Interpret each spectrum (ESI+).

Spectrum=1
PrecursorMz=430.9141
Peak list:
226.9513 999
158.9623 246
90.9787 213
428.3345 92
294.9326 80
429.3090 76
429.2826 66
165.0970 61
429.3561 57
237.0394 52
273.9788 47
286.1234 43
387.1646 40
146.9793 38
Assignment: Reads as inorganic or metal-containing ion. Estimated probability 0.80. It comes off at 573 s.

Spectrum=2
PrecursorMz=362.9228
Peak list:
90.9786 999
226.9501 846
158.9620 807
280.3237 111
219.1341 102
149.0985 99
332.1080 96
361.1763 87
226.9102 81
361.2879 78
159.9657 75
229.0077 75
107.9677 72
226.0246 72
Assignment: Reads as inorganic or metal-containing ion. Estimated probability 0.80. It comes off at 566 s.

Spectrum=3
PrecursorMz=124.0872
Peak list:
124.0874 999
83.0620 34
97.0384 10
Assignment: Ion formula probably C6H10N3+. A better scan would help confirm this. It comes off at 573 s.

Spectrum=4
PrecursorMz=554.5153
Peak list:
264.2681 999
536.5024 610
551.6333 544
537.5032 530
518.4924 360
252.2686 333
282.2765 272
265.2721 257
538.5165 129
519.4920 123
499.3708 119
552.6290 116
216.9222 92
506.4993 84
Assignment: C34H68NO4+; most likely C34H67NO4 as [M+H]+. No structure assigned. A better scan would help confirm this. Estimated probability 0.80. It comes off at 564 s.
Peaks:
m/z 252.2686 C17H34N+
m/z 264.2681 C18H34N+
m/z 518.4924 C34H64NO2+ loss of 2 H2O
m/z 536.5024 C34H66NO3+ loss of H2O

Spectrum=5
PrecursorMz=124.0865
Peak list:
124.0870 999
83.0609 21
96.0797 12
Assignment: Composition C6H10N3+; not identified further. A better scan would help confirm this. Estimated probability 0.95. It comes off at 573 s.
Peaks:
m/z 83.0609 C4H7N2+ loss of C2H3N
m/z 124.0870 C6H10N3+ (precursor)

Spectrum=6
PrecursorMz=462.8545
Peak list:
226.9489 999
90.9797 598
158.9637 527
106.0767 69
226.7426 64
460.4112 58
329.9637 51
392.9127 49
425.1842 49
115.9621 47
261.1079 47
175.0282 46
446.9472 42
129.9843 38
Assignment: Reads as inorganic or metal-containing ion. Estimated probability 0.80. It comes off at 575 s.

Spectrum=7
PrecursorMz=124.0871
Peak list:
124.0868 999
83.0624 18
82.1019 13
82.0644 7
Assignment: Ion formula probably C6H10N3+. It comes off at 571 s.

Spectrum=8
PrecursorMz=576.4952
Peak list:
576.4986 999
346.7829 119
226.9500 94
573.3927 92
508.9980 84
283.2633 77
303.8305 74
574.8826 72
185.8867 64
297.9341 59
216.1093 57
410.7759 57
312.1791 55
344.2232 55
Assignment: Composition C34H67NNaO4+; not identified further. Another ion of the same compound would help confirm this. It comes off at 565 s.

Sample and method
Species: Homo sapiens
Mass spectrometer: impact
Preparation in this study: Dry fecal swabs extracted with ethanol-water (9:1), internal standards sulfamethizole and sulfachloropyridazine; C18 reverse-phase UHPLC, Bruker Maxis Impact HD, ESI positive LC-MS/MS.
This injection: time: day 2; clinical group: healthy; method: C18 reverse phase, ESI positive, Maxis Impact HD; material: feces; extract: ethanol-water (9:1)
Title: Malawi Legume Study
